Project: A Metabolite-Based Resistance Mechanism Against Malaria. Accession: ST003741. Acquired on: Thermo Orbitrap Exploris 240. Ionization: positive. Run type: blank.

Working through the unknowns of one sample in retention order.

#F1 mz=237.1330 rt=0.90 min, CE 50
over 60% | 59.0491 [C3H7O+]
25 to 60% | 87.0439 [C4H7O2+]
5 to 25% | 103.0750 [C5H11O2+]
up to 5% | 117.0917
What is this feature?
Likely formula C10H20O6 ([M+H]+, ion C10H21O6+). The spectrum may be mixed.

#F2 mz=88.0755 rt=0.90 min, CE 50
over 60% | 88.0758 [C4H10NO+ (precursor)]
25 to 60% | 70.0651 [C4H8N+ (loss of H2O)]
5 to 25% | 43.0179 [C2H3O+ (loss of C2H7N)],73.7397
What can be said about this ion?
Likely formula C4H9NO ([M+H]+, ion C4H10NO+).
Candidates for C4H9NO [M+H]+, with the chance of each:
Dimethylacetamide, CC(=O)N(C)C: 0.24
3-aminobutan-2-one, CC(=O)C(C)N: 0.07
pyrrolidin-3-ol, OC1CCNC1: 0.04
2-(1-Aziridinyl)ethanol, OCCN1CC1: 0.03
none of these: 0.62

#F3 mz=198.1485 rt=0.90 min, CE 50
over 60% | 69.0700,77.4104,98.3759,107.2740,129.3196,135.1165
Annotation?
Composition C11H20NO2+; not identified further. This scan alone may not settle the call. Some main peaks are unassigned, so the spectrum may be mixed.
